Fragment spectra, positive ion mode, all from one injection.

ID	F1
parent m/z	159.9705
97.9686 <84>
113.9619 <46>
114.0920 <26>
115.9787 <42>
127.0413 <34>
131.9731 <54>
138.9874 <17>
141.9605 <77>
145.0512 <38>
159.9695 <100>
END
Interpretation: Precursor loses H2O to 141.9605. Tentative composition C4H2NO4S+. This scan alone may not settle the call. Retention time: 1.0 min.

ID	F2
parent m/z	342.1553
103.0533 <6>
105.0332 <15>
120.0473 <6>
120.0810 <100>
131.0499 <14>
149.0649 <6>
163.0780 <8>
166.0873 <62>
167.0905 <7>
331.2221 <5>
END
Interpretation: Tentative composition C17H20N5O3+. This spectrum alone may not be enough to confirm it. (p = 0.65). Retention time: 1.0 min.

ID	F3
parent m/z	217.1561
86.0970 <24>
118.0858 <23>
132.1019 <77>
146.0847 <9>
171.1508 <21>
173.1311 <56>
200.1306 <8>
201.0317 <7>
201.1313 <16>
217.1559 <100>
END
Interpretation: Precursor loses NH3 to 200.1306, CH2O2 to 171.1508. Assigned ions: 132.1019 C6H14NO2+, 86.0970 C5H12N+. Ion C10H21N2O3+, likely [M+H]+ of C10H20N2O3; structure open. Likely class: Carboxylic acids and derivatives. (p = 0.81). Retention time: 1.0 min.

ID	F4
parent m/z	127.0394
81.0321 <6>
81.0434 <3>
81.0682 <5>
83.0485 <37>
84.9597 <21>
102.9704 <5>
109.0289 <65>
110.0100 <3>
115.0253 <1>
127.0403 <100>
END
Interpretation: Precursor loses H2O to 109.0289, CO2 to 83.0485. Ion formula C6H7O3+; adduct and structure open. This scan alone may not settle the call. (p = 0.98). Retention time: 1.0 min.

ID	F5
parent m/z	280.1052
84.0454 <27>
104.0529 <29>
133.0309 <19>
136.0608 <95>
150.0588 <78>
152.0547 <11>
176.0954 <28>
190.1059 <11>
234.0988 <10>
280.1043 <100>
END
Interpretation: Precursor loses CH2O2 to 234.0988. Tentative composition C11H14N5O4+. (p = 0.68). Retention time: 1.0 min.
Chance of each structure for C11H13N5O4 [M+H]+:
decoyinine, C=C1OC(CO)(n2cnc3c(N)ncnc32)C(O)C1O (0.26)
other (0.74)

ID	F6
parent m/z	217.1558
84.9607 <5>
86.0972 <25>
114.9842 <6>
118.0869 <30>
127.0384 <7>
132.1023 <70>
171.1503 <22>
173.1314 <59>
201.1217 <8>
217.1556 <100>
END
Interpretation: Precursor loses CH2O2 to 171.1503. Ion C10H21N2O3+, likely [M+H]+ of C10H20N2O3; structure open. This scan alone may not settle the call. (p = 0.75). Retention time: 1.1 min.

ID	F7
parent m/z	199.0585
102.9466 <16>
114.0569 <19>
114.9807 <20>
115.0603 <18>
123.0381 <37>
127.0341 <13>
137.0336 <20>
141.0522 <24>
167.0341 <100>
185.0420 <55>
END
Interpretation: Ion formula C7H12NaO5+; adduct and structure open. This scan alone may not settle the call. Much of the strong signal is not assigned to this ion. Retention time: 1.1 min.

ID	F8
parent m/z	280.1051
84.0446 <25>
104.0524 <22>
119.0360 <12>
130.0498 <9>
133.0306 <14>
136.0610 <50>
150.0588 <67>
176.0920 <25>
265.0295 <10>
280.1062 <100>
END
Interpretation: Tentative composition C11H14N5O4+. This scan alone may not settle the call. Retention time: 1.1 min.

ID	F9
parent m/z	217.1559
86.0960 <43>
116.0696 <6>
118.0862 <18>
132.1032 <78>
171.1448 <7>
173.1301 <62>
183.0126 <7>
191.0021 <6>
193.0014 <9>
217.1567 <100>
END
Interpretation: Tentative composition C10H21N2O3+. This scan alone may not settle the call. (p = 0.81). Retention time: 1.1 min.

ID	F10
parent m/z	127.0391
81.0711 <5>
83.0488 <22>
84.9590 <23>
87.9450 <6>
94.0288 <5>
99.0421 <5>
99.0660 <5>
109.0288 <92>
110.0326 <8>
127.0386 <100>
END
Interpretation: Precursor loses H2O to 109.0288, CO2 to 83.0488. Ion formula C6H7O3+; adduct and structure open. This scan alone may not settle the call. (p = 0.97). Retention time: 1.1 min.

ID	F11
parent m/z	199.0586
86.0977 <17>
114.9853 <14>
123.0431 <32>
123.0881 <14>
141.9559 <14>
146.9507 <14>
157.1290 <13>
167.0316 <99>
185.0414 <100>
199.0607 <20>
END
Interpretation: Precursor loses CH4O to 167.0316. Retention time: 1.1 min.

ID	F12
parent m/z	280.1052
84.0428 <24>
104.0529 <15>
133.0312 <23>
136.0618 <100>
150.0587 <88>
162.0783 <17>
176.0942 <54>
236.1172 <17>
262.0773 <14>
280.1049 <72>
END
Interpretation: [M+H]+ of C11H13N5O4; a weak lead is decoyinine, C=C1OC(CO)(n2cnc3c(N)ncnc32)C(O)C1O or something close to it. (p = 0.56). Retention time: 1.1 min.
Chance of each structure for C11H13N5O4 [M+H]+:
decoyinine, C=C1OC(CO)(n2cnc3c(N)ncnc32)C(O)C1O (0.36)
Nc1ncnc2c1ncn2C1(C(=O)O)CCC(O)C1O (0.03)
other (0.61)

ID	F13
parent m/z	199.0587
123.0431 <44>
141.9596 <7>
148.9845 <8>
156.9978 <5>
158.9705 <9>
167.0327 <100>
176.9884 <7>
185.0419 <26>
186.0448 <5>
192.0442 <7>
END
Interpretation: Precursor loses CH4O to 167.0327. Ion C7H12NaO5+, likely [M+Na]+ of C7H12O5; structure open. This scan alone may not settle the call. (p = 0.80). Retention time: 1.1 min.

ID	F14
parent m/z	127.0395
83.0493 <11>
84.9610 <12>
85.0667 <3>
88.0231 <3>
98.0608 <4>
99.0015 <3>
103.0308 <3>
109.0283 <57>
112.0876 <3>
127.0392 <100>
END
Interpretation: Precursor loses H2O to 109.0283, CO2 to 83.0493. Ion formula C6H7O3+; adduct and structure open. This scan alone may not settle the call. (p = 0.95). Retention time: 1.1 min.

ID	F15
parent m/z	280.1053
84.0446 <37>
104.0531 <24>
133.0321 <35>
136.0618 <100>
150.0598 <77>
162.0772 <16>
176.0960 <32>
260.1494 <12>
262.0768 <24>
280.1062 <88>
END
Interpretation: Tentative composition C11H14N5O4+. This scan alone may not settle the call. Retention time: 1.1 min.

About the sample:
Organism: Homo sapiens
MS platform: maXis
Material: stool
Extract: 90% ethanol
Treatment: antibiotic use: Never
Clinical group: rotavirus vaccine responder
Cesarean delivery: No
Dataset: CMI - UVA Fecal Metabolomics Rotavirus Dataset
Keywords: CMI, GNPS, Fecal, Metabolomics
